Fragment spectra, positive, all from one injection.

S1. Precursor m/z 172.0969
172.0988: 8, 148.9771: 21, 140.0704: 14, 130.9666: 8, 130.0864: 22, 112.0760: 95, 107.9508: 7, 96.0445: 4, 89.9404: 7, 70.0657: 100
C8H14NO3+; most likely C8H13NO3 as [M+H]+. No structure assigned. Retention 138 s.
Fragment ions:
m/z 70.0657 C4H8N+ loss of C4H6O3
m/z 96.0445 C5H6NO+ loss of C3H8O2
m/z 112.0760 C6H10NO+ loss of C2H4O2
m/z 130.0864 C6H12NO2+ loss of C2H2O
m/z 140.0704 C7H10NO2+ loss of CH4O
m/z 172.0988 C8H14NO3+ precursor

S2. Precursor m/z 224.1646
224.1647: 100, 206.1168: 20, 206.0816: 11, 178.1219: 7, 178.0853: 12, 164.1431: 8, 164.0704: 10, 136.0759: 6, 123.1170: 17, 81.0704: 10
Ion formula probably C13H22NO2+. Retention 138 s.

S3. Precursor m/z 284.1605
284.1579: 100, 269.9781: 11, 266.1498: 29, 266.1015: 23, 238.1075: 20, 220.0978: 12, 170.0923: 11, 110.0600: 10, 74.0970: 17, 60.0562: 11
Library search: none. No formula scored well. Mass differences fit H2O to 266.1498. Small ions: 110.0600 C6H8NO+, 74.0970 C4H12N+. Retention 138 s.

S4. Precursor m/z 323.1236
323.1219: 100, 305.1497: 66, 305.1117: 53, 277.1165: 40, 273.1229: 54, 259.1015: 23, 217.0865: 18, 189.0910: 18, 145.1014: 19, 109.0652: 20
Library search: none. No formula scored well. Small ions: 145.1014 C11H13+, 109.0652 C7H9O+. Retention 139 s.

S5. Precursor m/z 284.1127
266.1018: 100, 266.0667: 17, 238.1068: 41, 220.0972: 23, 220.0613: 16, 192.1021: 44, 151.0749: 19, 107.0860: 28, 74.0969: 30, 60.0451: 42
C13H18NO6+; most likely C13H17NO6 as [M+H]+. No structure assigned. Retention 145 s.
Fragment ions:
m/z 60.0451 C2H6NO+
m/z 74.0969 C4H12N+
m/z 107.0860 C8H11+ loss of C5H7NO6
m/z 151.0749 C9H11O2+ loss of C4H7NO4
m/z 192.1021 C11H14NO2+ loss of C2H4O4
m/z 220.0613 C11H10NO4+ loss of C2H8O2
m/z 220.0972 C12H14NO3+ loss of CH2O2 + H2O

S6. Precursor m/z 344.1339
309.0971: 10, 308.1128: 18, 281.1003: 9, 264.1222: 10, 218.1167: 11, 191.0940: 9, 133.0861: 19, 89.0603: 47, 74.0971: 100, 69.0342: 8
Ion formula probably C15H22NO8+. Retention 145 s.
Fragment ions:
m/z 69.0342 C4H5O+
m/z 74.0971 C4H12N+
m/z 89.0603 C4H9O2+
m/z 133.0861 C6H13O3+
m/z 309.0971 C15H17O7+ loss of H2O + NH3

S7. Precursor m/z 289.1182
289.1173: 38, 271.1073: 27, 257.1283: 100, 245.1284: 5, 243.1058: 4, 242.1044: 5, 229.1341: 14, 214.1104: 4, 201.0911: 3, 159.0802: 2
C15H17N2O4+; most likely C15H16N2O4 as [M+H]+. No structure assigned. Retention 147 s.

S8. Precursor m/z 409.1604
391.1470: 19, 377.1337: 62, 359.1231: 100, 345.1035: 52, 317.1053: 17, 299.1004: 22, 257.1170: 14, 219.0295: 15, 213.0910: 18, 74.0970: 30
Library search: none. No formula scored well. Small ions: 74.0970 C4H12N+. Retention 162 s.

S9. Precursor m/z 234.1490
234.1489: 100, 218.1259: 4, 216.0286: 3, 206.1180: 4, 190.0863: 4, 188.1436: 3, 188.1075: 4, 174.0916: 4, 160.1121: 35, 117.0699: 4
Ion formula C14H20NO2+; adduct and structure open. This scan alone may not settle the call. Retention 166 s.
Fragment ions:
m/z 117.0699 C9H9+ loss of C5H11NO2
m/z 160.1121 C11H14N+ loss of C3H6O2
m/z 174.0916 C11H12NO+ loss of C3H8O
m/z 188.1075 C12H14NO+ loss of C2H6O
m/z 188.1436 C13H18N+ loss of CH2O2
m/z 190.0863 C11H12NO2+ loss of C3H8
m/z 206.1180 C12H16NO2+ loss of C2H4
m/z 234.1489 C14H20NO2+ precursor

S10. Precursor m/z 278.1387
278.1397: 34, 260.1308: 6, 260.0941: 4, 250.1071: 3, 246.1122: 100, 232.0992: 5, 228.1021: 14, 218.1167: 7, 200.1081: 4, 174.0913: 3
C15H20NO4+; most likely C15H19NO4 as [M+H]+. No structure assigned. Retention 167 s.
Fragment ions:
m/z 228.1021 C14H14NO2+ loss of CH6O2
m/z 246.1122 C14H16NO3+ loss of CH4O
m/z 278.1397 C15H20NO4+ precursor

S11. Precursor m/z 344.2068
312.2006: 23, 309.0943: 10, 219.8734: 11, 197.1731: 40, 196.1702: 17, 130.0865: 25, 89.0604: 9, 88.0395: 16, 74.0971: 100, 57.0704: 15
Ion formula probably C17H30NO6+. Retention 172 s.
Fragment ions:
m/z 57.0704 C4H9+
m/z 74.0971 C4H12N+
m/z 88.0395 C3H6NO2+
m/z 89.0604 C4H9O2+
m/z 130.0865 C6H12NO2+
m/z 196.1702 C12H22NO+ loss of C5H8O5

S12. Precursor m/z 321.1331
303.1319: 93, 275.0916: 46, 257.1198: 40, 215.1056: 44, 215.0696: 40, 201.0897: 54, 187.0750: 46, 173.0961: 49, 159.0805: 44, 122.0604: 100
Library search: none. No formula scored well. Mass differences fit C2H6O to 275.0916, C6H10O5 to 159.0805. Small ions: 173.0961 C12H13O+, 159.0805 C11H11O+, 122.0604 C7H8NO+. Retention 173 s.

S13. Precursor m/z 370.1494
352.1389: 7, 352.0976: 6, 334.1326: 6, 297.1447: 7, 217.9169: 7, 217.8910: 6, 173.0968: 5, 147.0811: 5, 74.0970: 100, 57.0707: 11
Ion formula probably C17H24NO8+. Retention 176 s.
Fragment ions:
m/z 57.0707 C4H9+
m/z 74.0970 C4H12N+
m/z 147.0811 C10H11O+
m/z 173.0968 C12H13O+ loss of C5H11NO7

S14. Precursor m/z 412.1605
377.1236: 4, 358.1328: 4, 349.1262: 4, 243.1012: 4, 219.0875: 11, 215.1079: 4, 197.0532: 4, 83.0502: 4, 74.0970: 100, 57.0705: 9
Ion formula probably C19H26NO9+. This ion alone may not settle the call. Retention 177 s.
Fragment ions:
m/z 57.0705 C4H9+
m/z 74.0970 C4H12N+
m/z 83.0502 C5H7O+
m/z 219.0875 C9H15O6+ loss of C10H11NO3

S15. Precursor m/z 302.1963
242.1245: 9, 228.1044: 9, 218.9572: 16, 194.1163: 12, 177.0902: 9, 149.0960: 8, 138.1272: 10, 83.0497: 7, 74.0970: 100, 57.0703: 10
Ion formula probably C15H28NO5+. Retention 181 s.
Fragment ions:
m/z 57.0703 C4H9+
m/z 74.0970 C4H12N+
m/z 83.0497 C5H7O+
m/z 138.1272 C9H16N+ loss of C6H12O5
m/z 149.0960 C10H13O+ loss of C5H15NO4

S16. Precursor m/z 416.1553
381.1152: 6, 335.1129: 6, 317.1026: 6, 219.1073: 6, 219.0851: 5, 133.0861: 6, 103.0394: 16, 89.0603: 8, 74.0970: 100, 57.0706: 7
Ion formula probably C18H26NO10+. Retention 182 s.
Fragment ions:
m/z 57.0706 C4H9+
m/z 89.0603 C4H9O2+
m/z 103.0394 C4H7O3+
m/z 133.0861 C6H13O3+
m/z 317.1026 C17H17O6+ loss of CH9NO4
m/z 335.1129 C17H19O7+ loss of CH7NO3

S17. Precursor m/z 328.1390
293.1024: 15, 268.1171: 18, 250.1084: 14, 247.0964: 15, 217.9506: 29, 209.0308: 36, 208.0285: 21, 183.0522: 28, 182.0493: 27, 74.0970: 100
Ion formula probably C15H22NO7+. Retention 185 s.
Fragment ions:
m/z 74.0970 C4H12N+
m/z 183.0522 C8H9NO4+•
m/z 247.0964 C14H15O4+ loss of CH7NO3
m/z 250.1084 C13H16NO4+ loss of C2H6O3
m/z 293.1024 C15H17O6+ loss of H2O + NH3

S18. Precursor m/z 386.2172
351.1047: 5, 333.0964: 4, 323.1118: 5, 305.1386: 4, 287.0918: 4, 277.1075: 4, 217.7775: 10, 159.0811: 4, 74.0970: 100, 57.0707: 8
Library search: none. Candidate ion formulas, none certain: C19H32NO7+ (40% of fragment height). Small ions: 74.0970 C4H12N+. Retention 187 s.

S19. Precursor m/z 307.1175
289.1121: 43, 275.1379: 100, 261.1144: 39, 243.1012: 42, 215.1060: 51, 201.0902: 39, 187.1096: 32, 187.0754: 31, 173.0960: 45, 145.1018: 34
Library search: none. No formula scored well. Mass differences fit CH2O2 + H2O to 243.1012. Small ions: 145.1018 C11H13+. Retention 205 s.

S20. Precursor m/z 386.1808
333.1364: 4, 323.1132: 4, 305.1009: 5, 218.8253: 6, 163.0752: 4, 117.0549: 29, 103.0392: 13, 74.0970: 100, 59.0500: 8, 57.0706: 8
Ion formula probably C18H28NO8+. Retention 207 s.
Fragment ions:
m/z 57.0706 C4H9+
m/z 59.0500 C3H7O+
m/z 103.0392 C4H7O3+
m/z 117.0549 C5H9O3+
m/z 163.0752 C10H11O2+
m/z 323.1132 C16H19O7+ loss of C2H9NO

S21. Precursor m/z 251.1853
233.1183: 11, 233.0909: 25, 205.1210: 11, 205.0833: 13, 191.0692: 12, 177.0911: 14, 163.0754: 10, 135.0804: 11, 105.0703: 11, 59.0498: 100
Ion formula probably C12H27O5+. Retention 218 s.
Ranked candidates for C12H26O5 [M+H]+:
Tetrapropylene glycol, CC(O)COC(C)COC(C)COC(C)CO, p=29%
CC(O)COC(C)COCC(C)OCC(C)O, p=4%
not listed, p=67%
Fragment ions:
m/z 59.0498 C3H7O+ loss of C9H20O4
m/z 105.0703 C8H9+ loss of C4H18O5
m/z 135.0804 C9H11O+ loss of C3H16O4

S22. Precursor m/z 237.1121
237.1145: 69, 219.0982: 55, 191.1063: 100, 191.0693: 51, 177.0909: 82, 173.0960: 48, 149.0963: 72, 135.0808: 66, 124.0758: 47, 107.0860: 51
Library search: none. No formula scored well. Mass differences fit CH2O2 to 191.1063, C2H4O2 to 177.0909, CH2O2 + H2O to 173.0960. Small ions: 149.0963 C10H13O+, 135.0808 C9H11O+, 107.0860 C8H11+. Retention 220 s.

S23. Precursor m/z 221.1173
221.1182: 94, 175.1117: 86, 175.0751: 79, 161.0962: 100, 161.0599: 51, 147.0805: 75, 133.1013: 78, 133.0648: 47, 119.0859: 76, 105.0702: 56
C13H17O3+; most likely C13H16O3 as [M+H]+. No structure assigned. Retention 220 s.
Fragment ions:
m/z 105.0702 C8H9+ loss of C5H8O3
m/z 119.0859 C9H11+ loss of C4H6O3
m/z 133.0648 C9H9O+ loss of C4H8O2
m/z 133.1013 C10H13+ loss of C3H4O3
m/z 147.0805 C10H11O+ loss of C3H6O2
m/z 161.0599 C10H9O2+ loss of C3H8O
m/z 161.0962 C11H13O+ loss of C2H4O2
m/z 175.0751 C11H11O2+ loss of C2H6O
m/z 175.1117 C12H15O+ loss of CH2O2
m/z 221.1182 C13H17O3+ precursor

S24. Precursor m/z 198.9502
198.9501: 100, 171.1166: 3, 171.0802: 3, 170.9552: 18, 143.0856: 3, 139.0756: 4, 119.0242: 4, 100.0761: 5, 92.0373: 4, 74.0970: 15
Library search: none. No formula scored well. Mass differences fit CO to 170.9552. Retention 228 s.

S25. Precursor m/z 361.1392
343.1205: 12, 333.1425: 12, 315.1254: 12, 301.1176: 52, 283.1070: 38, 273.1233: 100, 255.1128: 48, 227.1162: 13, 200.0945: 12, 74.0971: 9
C18H21N2O6+; most likely C18H20N2O6 as [M+H]+. No structure assigned. This scan alone may not settle the call. Retention 228 s.
Ranked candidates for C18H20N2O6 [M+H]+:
CC1=C(CCC(=O)O)C(=Cc2[nH]c(C=O)c(C)c2CCC(=O)O)NC1=O (in silico), p=8%
Cc1c(-c2[nH]c(C=O)c(CCC(=O)O)c2C)[nH]c(C=O)c1CCC(=O)O (in silico), p=3%
Cc1c(C=O)[nH]c(-c2[nH]c(C=O)c(C)c2CCC(=O)O)c1CCC(=O)O (in silico), p=3%
not listed, p=86%
Fragment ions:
m/z 74.0971 C4H12N+
m/z 200.0945 C12H12N2O+•
m/z 227.1162 C11H17NO4+•
m/z 255.1128 C15H15N2O2+ loss of C3H6O4
m/z 273.1233 C15H17N2O3+ loss of C3H4O3

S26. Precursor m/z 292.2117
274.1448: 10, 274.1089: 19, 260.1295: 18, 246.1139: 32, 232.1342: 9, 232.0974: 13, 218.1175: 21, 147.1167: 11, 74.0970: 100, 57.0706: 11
Ion formula probably C14H30NO5+. This ion alone may not settle the call. Retention 229 s.
Fragment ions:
m/z 57.0706 C4H9+
m/z 74.0970 C4H12N+
m/z 147.1167 C11H15+ loss of C3H15NO5

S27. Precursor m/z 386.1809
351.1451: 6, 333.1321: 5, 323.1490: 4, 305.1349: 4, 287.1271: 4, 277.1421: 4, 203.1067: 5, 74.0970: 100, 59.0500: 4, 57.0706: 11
Ion formula probably C18H28NO8+. Retention 239 s.
Fragment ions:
m/z 57.0706 C4H9+
m/z 59.0500 C3H7O+
m/z 74.0970 C4H12N+
m/z 203.1067 C13H15O2+ loss of C5H13NO6
m/z 323.1490 C17H23O6+ loss of CH5NO2
m/z 351.1451 C18H23O7+ loss of H2O + NH3

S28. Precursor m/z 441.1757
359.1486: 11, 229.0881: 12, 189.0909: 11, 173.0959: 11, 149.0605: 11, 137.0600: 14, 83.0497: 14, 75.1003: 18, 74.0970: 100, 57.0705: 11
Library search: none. No formula scored well. Small ions: 83.0497 C5H7O+, 74.0970 C4H12N+. Retention 241 s.

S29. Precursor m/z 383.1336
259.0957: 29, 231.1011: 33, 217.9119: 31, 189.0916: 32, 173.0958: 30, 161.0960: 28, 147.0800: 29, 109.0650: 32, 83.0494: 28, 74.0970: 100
Ion formula probably C18H23O9+. This scan alone may not settle the call. Retention 253 s.
Fragment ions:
m/z 83.0494 C5H7O+
m/z 109.0650 C7H9O+
m/z 147.0800 C10H11O+
m/z 161.0960 C11H13O+
m/z 173.0958 C12H13O+
m/z 189.0916 C12H13O2+ loss of C6H10O7

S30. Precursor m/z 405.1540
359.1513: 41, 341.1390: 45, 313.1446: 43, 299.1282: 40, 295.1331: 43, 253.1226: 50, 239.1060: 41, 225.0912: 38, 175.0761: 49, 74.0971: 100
Ion formula probably C21H25O8+. Retention 254 s.
Fragment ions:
m/z 175.0761 C11H11O2+
m/z 225.0912 C15H13O2+ loss of C6H12O6
m/z 253.1226 C17H17O2+ loss of C4H8O6
m/z 295.1331 C19H19O3+ loss of C2H6O5
m/z 299.1282 C18H19O4+ loss of C3H6O4
m/z 313.1446 C19H21O4+ loss of C2H4O4
m/z 341.1390 C20H21O5+ loss of CH2O2 + H2O

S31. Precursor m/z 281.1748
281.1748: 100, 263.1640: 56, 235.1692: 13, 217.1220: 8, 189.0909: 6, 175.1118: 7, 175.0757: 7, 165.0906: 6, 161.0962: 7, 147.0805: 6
C16H25O4+; most likely C16H24O4 as [M+H]+. No structure assigned. Retention 255 s.
Fragment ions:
m/z 147.0805 C10H11O+ loss of C6H14O3
m/z 161.0962 C11H13O+ loss of C5H12O3
m/z 165.0906 C10H13O2+ loss of C6H12O2
m/z 175.1118 C12H15O+ loss of C4H10O3
m/z 217.1220 C14H17O2+ loss of C2H8O2
m/z 235.1692 C15H23O2+ loss of CH2O2
m/z 263.1640 C16H23O3+ loss of H2O
m/z 281.1748 C16H25O4+ precursor

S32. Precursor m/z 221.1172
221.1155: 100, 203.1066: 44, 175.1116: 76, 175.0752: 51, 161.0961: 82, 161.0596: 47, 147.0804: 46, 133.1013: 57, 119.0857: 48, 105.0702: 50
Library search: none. No formula scored well. Mass differences fit H2O to 203.1066, CH2O2 to 175.1116, C2H6O to 175.0752, C2H4O2 to 161.0961. Small ions: 161.0961 C11H13O+, 147.0804 C10H11O+, 133.1013 C10H13+, 119.0857 C9H11+, 105.0702 C8H9+. Retention 265 s.

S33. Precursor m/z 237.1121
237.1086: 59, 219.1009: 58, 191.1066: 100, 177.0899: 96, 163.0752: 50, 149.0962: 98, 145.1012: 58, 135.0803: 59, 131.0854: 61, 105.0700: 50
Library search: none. No formula scored well. Mass differences fit CH2O2 to 191.1066, C5H8O4 to 105.0700. Small ions: 149.0962 C10H13O+, 145.1012 C11H13+, 105.0700 C8H9+. Retention 277 s.

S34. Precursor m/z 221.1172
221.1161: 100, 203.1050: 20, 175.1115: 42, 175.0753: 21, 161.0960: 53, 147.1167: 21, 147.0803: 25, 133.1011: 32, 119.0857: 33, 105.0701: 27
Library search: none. No formula scored well. Mass differences fit CH2O2 to 175.1115, C2H6O to 175.0753, C2H4O2 to 161.0960, C2H2O3 to 147.1167. Small ions: 133.1011 C10H13+, 119.0857 C9H11+, 105.0701 C8H9+. Retention 296 s.

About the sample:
Source given for the study: environmental samples
Mass spectrometer: Q Exactive HF
Preparation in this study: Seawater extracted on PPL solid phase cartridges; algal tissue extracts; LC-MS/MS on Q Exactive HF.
Material: seawater dissolved organic matter
Extract: PPL solid phase extraction
Setting: kelp forest site 2
Water position: Mid_water
Dataset: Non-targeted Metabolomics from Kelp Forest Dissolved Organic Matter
